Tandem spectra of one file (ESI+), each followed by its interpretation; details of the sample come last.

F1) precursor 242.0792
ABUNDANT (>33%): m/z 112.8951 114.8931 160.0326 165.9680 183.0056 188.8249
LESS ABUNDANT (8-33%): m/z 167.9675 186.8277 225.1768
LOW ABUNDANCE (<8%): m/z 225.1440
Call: Tentative composition C9H17KNO4+. This ion alone may not settle the call. tR 23 s.

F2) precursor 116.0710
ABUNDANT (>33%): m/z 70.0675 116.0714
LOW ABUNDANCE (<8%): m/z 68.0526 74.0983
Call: The ion is C5H10NO2+. This scan alone may not settle the call. tR 25 s.

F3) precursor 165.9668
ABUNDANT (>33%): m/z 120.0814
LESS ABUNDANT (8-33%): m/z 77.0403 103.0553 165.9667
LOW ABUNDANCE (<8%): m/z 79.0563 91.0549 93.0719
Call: Not annotated. tR 25 s.

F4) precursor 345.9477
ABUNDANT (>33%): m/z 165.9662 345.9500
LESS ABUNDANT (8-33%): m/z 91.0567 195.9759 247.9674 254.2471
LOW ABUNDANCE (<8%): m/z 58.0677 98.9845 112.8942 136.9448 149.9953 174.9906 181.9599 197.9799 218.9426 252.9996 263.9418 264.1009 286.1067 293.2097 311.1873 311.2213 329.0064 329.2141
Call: Likely inorganic or metal-containing ion. Confidence 0.80. tR 26 s.

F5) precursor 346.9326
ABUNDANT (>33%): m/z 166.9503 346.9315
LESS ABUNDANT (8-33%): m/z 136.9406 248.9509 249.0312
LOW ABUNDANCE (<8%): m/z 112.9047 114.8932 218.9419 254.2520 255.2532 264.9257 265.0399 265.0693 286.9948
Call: Likely inorganic or metal-containing ion. Confidence 0.80. tR 27 s.

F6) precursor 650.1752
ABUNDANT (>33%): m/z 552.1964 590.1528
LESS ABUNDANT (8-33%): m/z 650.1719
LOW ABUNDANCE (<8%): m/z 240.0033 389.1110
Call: Neutral losses: C2H4O2 to 590.1528, H3PO4 to 552.1964. tR 27 s.

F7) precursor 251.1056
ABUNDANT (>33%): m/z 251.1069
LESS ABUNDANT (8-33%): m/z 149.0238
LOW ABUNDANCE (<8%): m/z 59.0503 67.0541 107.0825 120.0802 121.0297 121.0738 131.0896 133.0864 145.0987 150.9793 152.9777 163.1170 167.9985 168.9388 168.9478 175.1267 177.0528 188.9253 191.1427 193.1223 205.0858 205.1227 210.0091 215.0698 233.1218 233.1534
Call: By mass alone: 67.0541 C5H7+, 59.0503 C3H7O+. tR 28 s.

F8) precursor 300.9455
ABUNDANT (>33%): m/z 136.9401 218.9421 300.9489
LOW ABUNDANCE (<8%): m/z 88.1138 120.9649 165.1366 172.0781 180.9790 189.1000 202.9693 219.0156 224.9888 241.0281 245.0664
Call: Likely inorganic or metal-containing ion. Confidence 0.80. tR 29 s.

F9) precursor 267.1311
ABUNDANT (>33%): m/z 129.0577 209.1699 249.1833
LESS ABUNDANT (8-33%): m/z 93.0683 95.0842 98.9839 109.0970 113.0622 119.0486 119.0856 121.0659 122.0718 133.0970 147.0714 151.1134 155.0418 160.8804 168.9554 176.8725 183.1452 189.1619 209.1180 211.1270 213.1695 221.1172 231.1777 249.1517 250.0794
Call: By mass alone: 133.0970 C5H13N2O2+. tR 31 s.

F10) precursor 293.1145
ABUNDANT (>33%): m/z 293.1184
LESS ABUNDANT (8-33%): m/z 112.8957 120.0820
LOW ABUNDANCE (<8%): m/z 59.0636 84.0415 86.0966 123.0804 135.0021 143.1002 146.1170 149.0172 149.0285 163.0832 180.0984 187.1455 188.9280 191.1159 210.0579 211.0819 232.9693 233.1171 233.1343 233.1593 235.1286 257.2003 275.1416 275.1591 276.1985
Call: By mass alone: 120.0820 C8H10N+, 86.0966 C5H12N+. tR 31 s.

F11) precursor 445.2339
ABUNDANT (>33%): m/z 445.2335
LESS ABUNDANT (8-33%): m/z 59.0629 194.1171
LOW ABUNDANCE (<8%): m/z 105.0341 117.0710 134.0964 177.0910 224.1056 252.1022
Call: The ion is C24H33N2O6+. This ion alone may not settle the call. tR 32 s.

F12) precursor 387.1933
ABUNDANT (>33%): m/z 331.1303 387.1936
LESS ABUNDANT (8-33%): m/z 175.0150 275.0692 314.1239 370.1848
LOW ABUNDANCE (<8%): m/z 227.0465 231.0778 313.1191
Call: Tentative composition C21H27N2O5+. This scan alone may not settle the call. Confidence 0.66. tR 44 s.
Annotated peaks: 231.0778 C12H11N2O3+ (loss of C9H16O2); 331.1303 C17H19N2O5+ (loss of C4H8); 387.1936 precursor

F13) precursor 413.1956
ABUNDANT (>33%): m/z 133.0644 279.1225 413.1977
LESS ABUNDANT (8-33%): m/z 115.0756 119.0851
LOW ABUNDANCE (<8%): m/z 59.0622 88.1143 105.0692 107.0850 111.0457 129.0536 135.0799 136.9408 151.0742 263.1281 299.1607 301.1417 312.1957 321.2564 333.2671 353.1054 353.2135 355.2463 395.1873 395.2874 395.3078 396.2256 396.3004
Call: Likely formula C24H28O6 ([M+H]+, ion C24H29O6+). Confidence 0.86. tR 52 s.
Annotated peaks: 105.0692 C8H9+; 107.0850 C8H11+; 115.0756 C6H11O2+; 119.0851 C9H11+; 133.0644 C9H9O+; 135.0799 C9H11O+; 263.1281 C15H19O4+ (loss of C9H10O2); 279.1225 C15H19O5+ (loss of C9H10O); 395.1873 C24H27O5+ (loss of H2O); 413.1977 precursor

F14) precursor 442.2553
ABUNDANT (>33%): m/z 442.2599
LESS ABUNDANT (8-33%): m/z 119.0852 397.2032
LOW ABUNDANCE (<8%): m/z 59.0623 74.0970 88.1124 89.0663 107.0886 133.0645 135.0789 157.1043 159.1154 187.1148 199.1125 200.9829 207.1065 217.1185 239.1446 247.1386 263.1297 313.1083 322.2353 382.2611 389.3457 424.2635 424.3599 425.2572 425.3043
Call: Tentative composition C26H36NO5+. Confidence 0.56. tR 55 s.
Annotated peaks: 74.0970 C4H12N+; 88.1124 C5H14N+; 119.0852 C9H11+; 133.0645 C9H9O+; 199.1125 C14H15O+; 239.1446 C17H19O+; 263.1297 C15H19O4+ (loss of C11H17NO); 313.1083 C18H17O5+ (loss of C8H19N); 397.2032 C24H29O5+ (loss of C2H7N); 425.2572 C26H35NO4+•; 442.2599 precursor

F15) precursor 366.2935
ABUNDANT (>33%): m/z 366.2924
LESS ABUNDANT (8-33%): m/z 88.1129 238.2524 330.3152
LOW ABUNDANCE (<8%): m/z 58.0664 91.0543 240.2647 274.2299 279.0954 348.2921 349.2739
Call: By mass alone: 91.0543 C7H7+, 88.1129 C5H14N+. tR 57 s.

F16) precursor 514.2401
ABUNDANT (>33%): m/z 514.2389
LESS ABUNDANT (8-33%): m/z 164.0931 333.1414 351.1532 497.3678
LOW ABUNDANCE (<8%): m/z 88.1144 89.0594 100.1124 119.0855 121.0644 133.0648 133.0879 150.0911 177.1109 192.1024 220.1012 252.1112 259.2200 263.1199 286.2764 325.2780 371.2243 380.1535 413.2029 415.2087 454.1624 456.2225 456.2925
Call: Tentative composition C24H32N7O6+. Confidence 0.58. tR 58 s.
Candidates for C24H31N7O6 [M+H]+, with the chance of each: N-Acetylpuromycin, COc1ccc(CC(NC(C)=O)C(=O)NC2C(CO)OC(n3cnc4c(N(C)C)ncnc43)C2O)cc1: 43%; none of these: 57%
Annotated peaks: 100.1124 C6H14N+; 119.0855 C9H11+; 121.0644 C8H9O+; 133.0648 C9H9O+; 150.0911 C9H12NO+; 164.0931 C7H10N5+; 192.1024 C11H14NO2+; 263.1199 C17H15N2O+; 380.1535 C23H18N5O+ (loss of CH14N2O5); 415.2087 C20H27N6O4+ (loss of C4H5NO2); 454.1624 C21H22N6O6+•; 456.2225 C23H30N5O5+ (loss of CH2N2O); 514.2389 precursor

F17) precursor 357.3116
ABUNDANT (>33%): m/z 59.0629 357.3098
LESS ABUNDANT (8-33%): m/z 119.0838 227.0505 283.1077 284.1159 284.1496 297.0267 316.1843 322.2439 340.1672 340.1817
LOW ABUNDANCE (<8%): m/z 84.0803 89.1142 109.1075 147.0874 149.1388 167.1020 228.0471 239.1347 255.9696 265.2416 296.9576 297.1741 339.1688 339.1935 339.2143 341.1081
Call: The ion is C20H41N2O3+. This ion alone may not settle the call. tR 62 s.

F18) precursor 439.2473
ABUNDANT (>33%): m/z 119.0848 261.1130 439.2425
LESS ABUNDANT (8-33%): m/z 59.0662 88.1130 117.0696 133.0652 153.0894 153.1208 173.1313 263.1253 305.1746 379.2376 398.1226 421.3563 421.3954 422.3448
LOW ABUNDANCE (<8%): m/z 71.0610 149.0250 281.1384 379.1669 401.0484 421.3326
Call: By mass alone: 117.0696 C9H9+, 88.1130 C5H14N+. tR 63 s.

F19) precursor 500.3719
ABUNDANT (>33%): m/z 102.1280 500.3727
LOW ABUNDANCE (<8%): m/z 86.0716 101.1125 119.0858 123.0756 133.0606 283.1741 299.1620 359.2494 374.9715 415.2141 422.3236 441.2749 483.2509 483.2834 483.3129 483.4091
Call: By mass alone: 119.0858 C9H11+, 102.1280 C6H16N+. tR 71 s.

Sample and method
Organism or sample type: Homo sapiens
Medium: delipidated serum DMEM
Strain: HuH-7_Lok
Treatment: BSA-oleate
Material: HuH-7_Lok liver cell line cells
Dose: 200 µM oleate for 24 h
Genotype: non-targeting shRNA control
Project: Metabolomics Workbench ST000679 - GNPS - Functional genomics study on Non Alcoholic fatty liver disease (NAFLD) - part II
